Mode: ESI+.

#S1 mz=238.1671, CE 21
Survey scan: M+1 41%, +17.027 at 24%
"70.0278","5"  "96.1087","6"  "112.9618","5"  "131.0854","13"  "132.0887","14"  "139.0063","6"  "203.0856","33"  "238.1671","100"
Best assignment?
Ion formula C18H21+; adduct and structure open. What was isolated is the M+1 isotope of that ion. Eluted at 26.1 min.

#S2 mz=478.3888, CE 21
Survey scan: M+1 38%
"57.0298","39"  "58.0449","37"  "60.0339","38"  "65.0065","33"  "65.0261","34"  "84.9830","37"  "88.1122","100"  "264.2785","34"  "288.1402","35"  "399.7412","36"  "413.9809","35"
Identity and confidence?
Tentative composition C29H52NO4+. This scan alone may not settle the call. Much of the strong signal is not assigned to this ion. Eluted at 26.1 min.

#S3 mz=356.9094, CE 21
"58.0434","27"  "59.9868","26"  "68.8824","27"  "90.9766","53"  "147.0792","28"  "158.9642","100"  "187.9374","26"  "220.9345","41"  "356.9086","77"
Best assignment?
Reads as inorganic or metal-containing ion. Eluted at 26.1 min.

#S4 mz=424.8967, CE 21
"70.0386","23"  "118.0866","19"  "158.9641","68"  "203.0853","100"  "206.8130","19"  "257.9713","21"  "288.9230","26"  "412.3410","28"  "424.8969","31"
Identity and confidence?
Reads as inorganic or metal-containing ion. This scan alone may not settle the call. Eluted at 26.1 min.

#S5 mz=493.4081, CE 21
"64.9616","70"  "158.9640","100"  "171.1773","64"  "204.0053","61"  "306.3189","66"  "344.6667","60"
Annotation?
Tentative composition C30H54NO4+. What was isolated is the M+1 isotope of that ion. Eluted at 26.1 min.

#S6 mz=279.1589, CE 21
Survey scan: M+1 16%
"57.0700","27"(C4H9+)  "103.9157","13"  "122.9908","11"  "149.0231","100"(C8H5O3+)  "154.0666","11"  "161.0611","11"  "167.0338","29"(C8H7O4+)  "203.0856","68"  "251.0696","13"  "279.1583","22"(C16H23O4+ precursor)
Which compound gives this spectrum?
Tentatively MEHP, CCCCC(CC)COC(=O)c1ccccc1C(=O)O or a related isomer (C16H22O4, [M+H]+). This scan alone may not settle the call. Eluted at 26.1 min.
Ranked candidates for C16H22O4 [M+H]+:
- Dibutyl phthalate, CCCCOC(=O)c1ccccc1C(=O)OCCCC, p=0.30
- MEHP, CCCCC(CC)COC(=O)c1ccccc1C(=O)O, p=0.06
- Diisobutyl phthalate, CC(C)COC(=O)c1ccccc1C(=O)OCC(C)C, p=0.04
- none of these, p=0.60

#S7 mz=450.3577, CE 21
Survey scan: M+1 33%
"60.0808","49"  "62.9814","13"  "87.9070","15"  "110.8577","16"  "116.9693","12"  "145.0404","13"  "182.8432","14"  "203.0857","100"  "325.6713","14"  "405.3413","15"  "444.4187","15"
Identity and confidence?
Tentative composition C27H48NO4+. Eluted at 26.1 min.

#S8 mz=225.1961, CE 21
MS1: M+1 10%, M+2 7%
"94.0676","2"  "100.1121","5"(C6H14N+)  "102.1278","4"(C6H16N+)  "106.9679","2"  "215.8158","2"  "225.1961","100"(C13H25N2O+ precursor)
What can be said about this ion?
Likely formula C13H24N2O ([M+H]+, ion C13H25N2O+). Eluted at 26.1 min.
Ranked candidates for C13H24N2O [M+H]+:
- Dicyclohexylurea, O=C(NC1CCCCC1)NC1CCCCC1, p=0.36
- none of these, p=0.64

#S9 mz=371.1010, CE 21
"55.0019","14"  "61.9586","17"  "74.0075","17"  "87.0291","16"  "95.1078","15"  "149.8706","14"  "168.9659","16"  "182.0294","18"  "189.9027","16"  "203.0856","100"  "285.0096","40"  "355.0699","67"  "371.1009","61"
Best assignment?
Reads as siloxane background ion. This scan alone may not settle the call. Eluted at 26.1 min.

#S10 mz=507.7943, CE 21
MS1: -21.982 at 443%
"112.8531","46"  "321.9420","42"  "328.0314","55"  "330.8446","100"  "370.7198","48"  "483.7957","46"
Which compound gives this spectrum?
Reads as inorganic or metal-containing ion. Eluted at 26.1 min.

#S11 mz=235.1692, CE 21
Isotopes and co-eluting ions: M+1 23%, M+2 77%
"57.0699","1"(C4H9+)  "82.0688","1"  "85.0132","1"  "119.9955","1"  "179.1065","3"(C11H15O2+)  "194.1669","1"  "235.1691","100"(C15H23O2+ precursor)
What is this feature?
Tentative composition C15H23O2+. Eluted at 26.2 min.
Ranked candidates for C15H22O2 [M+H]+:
- 3,5-Di-tert-butylsalicylaldehyde, CC(C)(C)c1cc(C=O)c(O)c(C(C)(C)C)c1, p=0.20
- 3,5-Ditert-butyl-4-hydroxybenzaldehyde, CC(C)(C)c1cc(C=O)cc(C(C)(C)C)c1O, p=0.09
- butan-2-yl 4-tert-butylbenzoate, CCC(C)OC(=O)c1ccc(C(C)(C)C)cc1, p=0.04
- none of these, p=0.67

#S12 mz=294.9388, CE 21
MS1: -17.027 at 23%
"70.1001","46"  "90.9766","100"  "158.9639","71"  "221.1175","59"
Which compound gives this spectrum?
Likely salt cluster ion: C4O4F6Na3+. This scan alone may not settle the call. Eluted at 26.2 min.

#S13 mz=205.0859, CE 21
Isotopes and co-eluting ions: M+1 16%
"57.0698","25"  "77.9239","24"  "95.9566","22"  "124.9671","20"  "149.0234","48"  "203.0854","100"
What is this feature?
Tentative composition C12H13O3+. Eluted at 26.2 min.

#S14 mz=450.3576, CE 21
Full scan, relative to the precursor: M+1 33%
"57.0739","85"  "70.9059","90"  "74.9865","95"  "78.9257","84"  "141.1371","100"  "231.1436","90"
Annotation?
Tentative composition C27H48NO4+. This scan alone may not settle the call. Much of the strong signal is not assigned to this ion. Eluted at 26.2 min.

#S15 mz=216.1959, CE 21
"155.0698","21"  "184.1699","75"(C11H22NO+)  "198.1855","81"(C12H24NO+)  "216.1954","100"(C12H26NO2+ precursor)
What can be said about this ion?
Likely formula C12H25NO2 ([M+H]+, ion C12H26NO2+). Eluted at 26.2 min.

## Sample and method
Organism or sample type: Homo sapiens; human cytomegalovirus
Acquired on: Thermo Orbitrap Exploris 240
Preparation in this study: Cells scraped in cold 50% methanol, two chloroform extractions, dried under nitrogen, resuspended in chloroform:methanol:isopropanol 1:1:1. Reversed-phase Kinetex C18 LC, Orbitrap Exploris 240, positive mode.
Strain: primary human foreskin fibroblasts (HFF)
Material: cultured primary fibroblast cells
Treatment: HCMV infection with vehicle (water)
Time: 72 hours post infection
Method: positive mode, reversed phase C18
Study: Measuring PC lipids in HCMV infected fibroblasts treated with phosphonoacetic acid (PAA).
